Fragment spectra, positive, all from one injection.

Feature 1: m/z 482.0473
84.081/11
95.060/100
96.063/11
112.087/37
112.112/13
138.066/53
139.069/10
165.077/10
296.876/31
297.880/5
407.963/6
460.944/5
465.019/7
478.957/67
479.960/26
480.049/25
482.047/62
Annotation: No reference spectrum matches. Formula: undetermined. Low-mass fragments fit 112.112 C7H14N+, 95.060 C5H7N2+, 84.081 C5H10N+. Eluted at 5.1 min.

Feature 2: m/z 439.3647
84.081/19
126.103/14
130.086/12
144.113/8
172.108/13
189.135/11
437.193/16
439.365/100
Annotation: Ion C24H47N4O3+, likely [M+H]+ of C24H46N4O3; structure open. Likely class: Carboxylic acids and derivatives. Confidence 0.85. Eluted at 9.1 min.
Peak formulas, by exact mass: 84.081 C5H10N+ | 126.103 C6H12N3+ | 130.086 C6H12NO2+ | 144.113 C6H14N3O+ | 172.108 C7H14N3O2+ | 439.365 C24H47N4O3+ precursor

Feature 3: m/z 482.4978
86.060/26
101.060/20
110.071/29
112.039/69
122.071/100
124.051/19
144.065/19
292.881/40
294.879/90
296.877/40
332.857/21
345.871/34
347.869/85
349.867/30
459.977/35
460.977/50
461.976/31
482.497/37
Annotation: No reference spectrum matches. Formula: undetermined. Low-mass fragments fit 112.039 C5H6NO2+, 86.060 C4H8NO+. Eluted at 7.1 min.

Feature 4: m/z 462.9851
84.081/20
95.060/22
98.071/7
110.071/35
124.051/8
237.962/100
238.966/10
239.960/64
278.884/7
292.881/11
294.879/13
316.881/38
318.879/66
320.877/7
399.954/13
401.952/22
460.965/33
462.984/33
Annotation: Best ion formula, uncertain: C16H21Br2N2O4+. Confidence 0.65. Eluted at 6.4 min.
Chance of each structure for C16H20Br2N2O4 [M+H]+: COc1c(Br)cc(C=CC(=O)NCCCCC(N)C(=O)O)cc1Br: 43% | something else: 57%
Peak formulas, by exact mass: 84.081 C5H10N+ | 95.060 C5H7N2+ | 278.884 C4H9Br2O4+ (C12H12N2 lost) | 292.881 C8H7Br2O2+ (C8H14N2O2 lost) | 316.881 C10H7Br2O2+ (C6H14N2O2 lost) | 320.877 C9H7Br2O3+ (C7H14N2O lost) | 399.954 C15H16Br2NO2+ (CH5NO2 lost) | 462.984 C16H21Br2N2O4+ precursor

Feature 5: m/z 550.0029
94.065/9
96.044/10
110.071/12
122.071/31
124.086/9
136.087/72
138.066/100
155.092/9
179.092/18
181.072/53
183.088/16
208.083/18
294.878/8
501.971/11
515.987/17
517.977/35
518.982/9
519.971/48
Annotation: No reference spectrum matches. Formula: undetermined. Precursor loses CH4O to 517.977. Low-mass fragments fit 94.065 C6H8N+. Eluted at 5.6 min.

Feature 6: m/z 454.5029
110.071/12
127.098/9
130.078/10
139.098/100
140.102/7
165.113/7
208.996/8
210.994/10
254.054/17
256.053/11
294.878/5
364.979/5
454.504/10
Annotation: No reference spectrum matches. Tentative formulas, best first: C30H64NO+ 0.27. Eluted at 5.8 min.

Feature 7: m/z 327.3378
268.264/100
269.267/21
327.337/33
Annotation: Best ion formula, uncertain: C20H43N2O+. Confidence 0.73. Eluted at 8.9 min.
Peak formulas, by exact mass: 268.264 C17H34NO+ (C3H9N lost) | 327.337 C20H43N2O+ precursor

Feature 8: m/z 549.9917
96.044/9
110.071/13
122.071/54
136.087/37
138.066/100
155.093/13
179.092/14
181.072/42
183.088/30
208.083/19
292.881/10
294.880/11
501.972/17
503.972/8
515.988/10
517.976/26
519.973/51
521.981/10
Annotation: Best ion formula, uncertain: C17H22Br2N5O6+. Confidence 0.73. Eluted at 5.6 min.
Peak formulas, by exact mass: 96.044 C5H6NO+ | 110.071 C5H8N3+ | 122.071 C6H8N3+ | 136.087 C7H10N3+ | 138.066 C6H8N3O+ | 155.093 C6H11N4O+ | 181.072 C7H9N4O2+ | 183.088 C7H11N4O2+ | 208.083 C8H10N5O2+ | 501.972 C16H18Br2N5O4+ (CH4O2 lost)

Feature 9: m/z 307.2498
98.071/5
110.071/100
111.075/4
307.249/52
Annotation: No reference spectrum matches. Tentative formulas, best first: C17H31N4O+ 0.50. Eluted at 7.8 min.

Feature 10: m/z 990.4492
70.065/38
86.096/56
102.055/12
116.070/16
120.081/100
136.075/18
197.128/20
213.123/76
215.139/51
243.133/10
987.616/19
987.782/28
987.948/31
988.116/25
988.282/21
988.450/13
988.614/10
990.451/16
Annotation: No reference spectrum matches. Formula: undetermined. Low-mass fragments fit 116.070 C5H10NO2+, 102.055 C4H8NO2+, 86.096 C5H12N+, 70.065 C4H8N+. Possible markers: 86.096 (leucine or isoleucine immonium), 70.065 (proline immonium). Eluted at 6.3 min.

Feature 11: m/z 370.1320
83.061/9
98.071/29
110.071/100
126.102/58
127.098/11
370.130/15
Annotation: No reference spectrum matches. Tentative formulas, best first: C20H21ClN3O2+ 0.24; C19H21N3O3P+ 0.20. Low-mass fragments fit 83.061 C4H7N2+. Eluted at 8.1 min.

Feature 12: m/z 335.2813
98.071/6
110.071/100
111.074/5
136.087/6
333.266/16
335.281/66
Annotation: Best ion formula, uncertain: C19H35N4O+. Confidence 0.62. Eluted at 8.1 min.
Peak formulas, by exact mass: 98.071 C4H8N3+ | 110.071 C5H8N3+ | 136.087 C7H10N3+ (C12H25NO lost) | 335.281 C19H35N4O+ precursor

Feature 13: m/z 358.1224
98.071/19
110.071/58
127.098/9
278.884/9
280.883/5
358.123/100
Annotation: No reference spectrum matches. Tentative formulas, best first: C18H20N3O3S+ 0.55; C26H16NO+ 0.20. The first would be C18H19N3O3S as [M+H]+. Under C18H20N3O3S+: fragments: 110.071 C5H8N3+, 98.071 C4H8N3+. Eluted at 7.8 min.

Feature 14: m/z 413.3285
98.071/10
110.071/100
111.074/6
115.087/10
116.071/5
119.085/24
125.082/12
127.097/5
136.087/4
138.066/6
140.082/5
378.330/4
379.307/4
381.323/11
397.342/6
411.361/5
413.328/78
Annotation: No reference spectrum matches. Formula: undetermined. Low-mass fragments fit 119.085 C9H11+, 115.087 C5H11N2O+. Eluted at 9.5 min.

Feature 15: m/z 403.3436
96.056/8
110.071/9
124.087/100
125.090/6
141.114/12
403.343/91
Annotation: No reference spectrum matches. Tentative formulas, best first: C24H43N4O+ 0.52; C23H47O5+ 0.20. The first would be C24H42N4O as [M+H]+. Under C24H43N4O+: peaks explained: 141.114 C6H13N4+, 124.087 C6H10N3+, 110.071 C5H8N3+, 96.056 C4H6N3+. Eluted at 9.6 min.

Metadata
Organism: Pseudoceratina (sponge)
Preparation in this study: Freeze-dried sponge tissue extracted in dichloromethane-methanol 1:1, resuspended in methanol; C18 reversed-phase UPLC, Bruker ImpactII Qq-TOF, positive ESI, data-dependent MS/MS.
Setting: Solomon Islands
Method: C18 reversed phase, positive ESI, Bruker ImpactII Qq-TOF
Extract: dichloromethane-methanol (1:1)
Material: frozen sponge tissue
Title: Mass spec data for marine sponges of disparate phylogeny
Keywords: Marine sponge, Natural products
Accession: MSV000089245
